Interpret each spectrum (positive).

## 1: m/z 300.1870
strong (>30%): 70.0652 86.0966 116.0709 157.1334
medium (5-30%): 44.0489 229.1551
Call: Small ions: 86.0966 C5H12N+, 70.0652 C4H8N+, 44.0489 C2H6N+. Eluted at 117 s.

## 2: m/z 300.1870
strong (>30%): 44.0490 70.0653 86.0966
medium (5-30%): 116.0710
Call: Small ions: 86.0966 C5H12N+, 70.0653 C4H8N+, 44.0490 C2H6N+. Eluted at 117 s.

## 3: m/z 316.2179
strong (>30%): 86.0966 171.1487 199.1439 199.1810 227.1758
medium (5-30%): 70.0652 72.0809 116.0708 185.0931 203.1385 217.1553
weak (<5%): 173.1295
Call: Small ions: 116.0708 C5H10NO2+, 86.0966 C5H12N+, 72.0809 C4H10N+, 70.0652 C4H8N+. Eluted at 117 s.

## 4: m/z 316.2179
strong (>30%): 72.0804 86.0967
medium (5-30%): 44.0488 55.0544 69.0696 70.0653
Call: Small ions: 86.0967 C5H12N+, 72.0804 C4H10N+, 70.0653 C4H8N+, 69.0696 C5H9+, 55.0544 C4H7+, 44.0488 C2H6N+. Eluted at 118 s.

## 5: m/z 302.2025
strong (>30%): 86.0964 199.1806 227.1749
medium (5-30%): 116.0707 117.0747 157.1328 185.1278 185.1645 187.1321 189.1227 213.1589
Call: Small ions: 86.0964 C5H12N+. Eluted at 118 s.

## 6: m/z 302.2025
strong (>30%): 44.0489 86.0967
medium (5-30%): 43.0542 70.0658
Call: Small ions: 86.0967 C5H12N+, 70.0658 C4H8N+, 44.0489 C2H6N+, 43.0542 C3H7+. Eluted at 118 s.

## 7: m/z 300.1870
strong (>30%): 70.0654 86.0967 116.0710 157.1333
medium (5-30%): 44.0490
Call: Small ions: 86.0967 C5H12N+, 70.0654 C4H8N+, 44.0490 C2H6N+. Eluted at 118 s.

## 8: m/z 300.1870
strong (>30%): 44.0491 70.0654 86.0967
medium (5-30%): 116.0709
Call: Small ions: 86.0967 C5H12N+, 70.0654 C4H8N+, 44.0491 C2H6N+. Eluted at 118 s.

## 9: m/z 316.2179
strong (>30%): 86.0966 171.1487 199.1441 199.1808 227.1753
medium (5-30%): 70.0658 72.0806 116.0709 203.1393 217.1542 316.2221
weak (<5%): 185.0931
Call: Small ions: 116.0709 C5H10NO2+, 86.0966 C5H12N+, 72.0806 C4H10N+, 70.0658 C4H8N+. Eluted at 119 s.

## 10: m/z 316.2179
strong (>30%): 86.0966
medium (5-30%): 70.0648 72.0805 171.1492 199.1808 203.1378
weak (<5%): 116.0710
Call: Small ions: 86.0966 C5H12N+, 72.0805 C4H10N+, 70.0648 C4H8N+. Eluted at 119 s.

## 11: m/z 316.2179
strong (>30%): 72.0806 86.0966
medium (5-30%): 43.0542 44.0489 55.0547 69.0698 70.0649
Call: Small ions: 86.0966 C5H12N+, 72.0806 C4H10N+, 70.0649 C4H8N+, 69.0698 C5H9+, 55.0547 C4H7+, 44.0489 C2H6N+, 43.0542 C3H7+. Eluted at 119 s.

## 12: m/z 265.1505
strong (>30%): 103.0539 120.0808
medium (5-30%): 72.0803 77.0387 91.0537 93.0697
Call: Tentative formulas, best first: C9H21N4O5+ (score 0.28, explains 100%). Small ions: 93.0697 C7H9+, 72.0803 C4H10N+. Eluted at 120 s.

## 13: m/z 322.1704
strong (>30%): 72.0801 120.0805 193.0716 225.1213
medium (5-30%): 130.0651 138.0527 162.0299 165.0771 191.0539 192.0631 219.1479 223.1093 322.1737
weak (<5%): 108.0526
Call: Small ions: 120.0805 C8H10N+, 72.0801 C4H10N+. Eluted at 120 s.

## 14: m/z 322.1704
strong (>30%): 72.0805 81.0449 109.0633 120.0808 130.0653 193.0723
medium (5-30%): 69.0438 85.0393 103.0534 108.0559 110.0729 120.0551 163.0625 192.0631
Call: Small ions: 130.0653 C9H8N+, 120.0808 C8H10N+, 103.0534 C8H7+, 85.0393 C3H5N2O+, 81.0449 C4H5N2+, 72.0805 C4H10N+, 69.0438 C3H5N2+. Eluted at 120 s.

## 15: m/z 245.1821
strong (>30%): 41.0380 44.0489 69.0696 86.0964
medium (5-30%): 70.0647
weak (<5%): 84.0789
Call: Small ions: 44.0489 C2H6N+, 41.0380 C3H5+. Eluted at 120 s.

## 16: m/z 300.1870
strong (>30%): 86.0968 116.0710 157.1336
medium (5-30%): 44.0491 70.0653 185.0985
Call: Small ions: 157.1336 C8H17N2O+, 86.0968 C5H12N+, 70.0653 C4H8N+, 44.0491 C2H6N+. Eluted at 121 s.

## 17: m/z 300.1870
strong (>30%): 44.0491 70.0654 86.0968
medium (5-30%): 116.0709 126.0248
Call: Small ions: 86.0968 C5H12N+, 70.0654 C4H8N+, 44.0491 C2H6N+. Eluted at 121 s.

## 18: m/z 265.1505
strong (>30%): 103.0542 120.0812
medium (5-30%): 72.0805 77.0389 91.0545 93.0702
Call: Tentative formulas, best first: C9H21N4O5+ (score 0.32, explains 100%). Small ions: 120.0812 C8H10N+, 72.0805 C4H10N+. Eluted at 121 s.

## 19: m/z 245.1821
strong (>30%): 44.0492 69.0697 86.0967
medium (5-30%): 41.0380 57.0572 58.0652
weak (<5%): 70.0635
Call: Small ions: 44.0492 C2H6N+, 41.0380 C3H5+. Eluted at 121 s.

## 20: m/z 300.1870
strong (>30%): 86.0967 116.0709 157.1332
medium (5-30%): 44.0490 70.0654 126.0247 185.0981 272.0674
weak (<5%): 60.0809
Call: Small ions: 86.0967 C5H12N+, 70.0654 C4H8N+, 44.0490 C2H6N+. Eluted at 122 s.

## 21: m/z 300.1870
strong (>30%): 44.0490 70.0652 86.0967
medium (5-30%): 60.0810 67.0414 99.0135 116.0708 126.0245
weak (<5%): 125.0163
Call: Small ions: 86.0967 C5H12N+, 70.0652 C4H8N+, 60.0810 C3H10N+, 44.0490 C2H6N+. Eluted at 122 s.

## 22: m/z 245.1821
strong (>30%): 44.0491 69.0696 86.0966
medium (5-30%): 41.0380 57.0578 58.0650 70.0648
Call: Small ions: 44.0491 C2H6N+, 41.0380 C3H5+. Eluted at 122 s.

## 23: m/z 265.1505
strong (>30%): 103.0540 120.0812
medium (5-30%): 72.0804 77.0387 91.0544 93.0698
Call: Tentative formulas, best first: C9H21N4O5+ (score 0.23, explains 95%). Small ions: 120.0812 C8H10N+, 93.0698 C7H9+, 72.0804 C4H10N+. Eluted at 122 s.

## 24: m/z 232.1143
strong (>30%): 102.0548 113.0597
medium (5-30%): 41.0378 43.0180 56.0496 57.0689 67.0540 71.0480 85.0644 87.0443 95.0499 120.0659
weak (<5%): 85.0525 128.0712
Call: Small ions: 120.0659 C4H10NO3+, 67.0540 C5H7+, 57.0689 C4H9+, 56.0496 C3H6N+, 41.0378 C3H5+. Eluted at 123 s.

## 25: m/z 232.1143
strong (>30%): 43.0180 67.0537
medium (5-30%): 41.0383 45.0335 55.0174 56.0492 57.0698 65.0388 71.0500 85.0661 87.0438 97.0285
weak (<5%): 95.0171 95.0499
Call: Small ions: 67.0537 C5H7+, 65.0388 C5H5+, 57.0698 C4H9+, 56.0492 C3H6N+, 45.0335 C2H5O+, 41.0383 C3H5+. Eluted at 123 s.

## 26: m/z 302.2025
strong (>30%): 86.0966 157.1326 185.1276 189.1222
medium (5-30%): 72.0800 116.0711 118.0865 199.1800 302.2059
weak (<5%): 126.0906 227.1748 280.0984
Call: Small ions: 86.0966 C5H12N+, 72.0800 C4H10N+. Eluted at 123 s.

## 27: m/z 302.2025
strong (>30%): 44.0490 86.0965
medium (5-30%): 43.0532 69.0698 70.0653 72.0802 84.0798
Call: Small ions: 86.0965 C5H12N+, 84.0798 C5H10N+, 72.0802 C4H10N+, 70.0653 C4H8N+, 69.0698 C5H9+, 44.0490 C2H6N+, 43.0532 C3H7+. Eluted at 124 s.

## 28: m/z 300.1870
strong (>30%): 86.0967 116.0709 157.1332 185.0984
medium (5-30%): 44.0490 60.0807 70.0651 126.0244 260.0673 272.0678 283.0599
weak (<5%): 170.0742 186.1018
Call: Small ions: 86.0967 C5H12N+, 70.0651 C4H8N+, 60.0807 C3H10N+, 44.0490 C2H6N+. Eluted at 124 s.

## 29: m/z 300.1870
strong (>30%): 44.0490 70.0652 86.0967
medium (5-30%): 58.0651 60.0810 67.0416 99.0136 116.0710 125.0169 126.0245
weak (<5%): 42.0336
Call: Small ions: 86.0967 C5H12N+, 70.0652 C4H8N+, 60.0810 C3H10N+, 58.0651 C3H8N+, 44.0490 C2H6N+. Eluted at 124 s.

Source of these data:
Organism or sample type: Penicillium atrosanguineum
Mass spectrometer: 6545 Q-TOF LC/MS
Preparation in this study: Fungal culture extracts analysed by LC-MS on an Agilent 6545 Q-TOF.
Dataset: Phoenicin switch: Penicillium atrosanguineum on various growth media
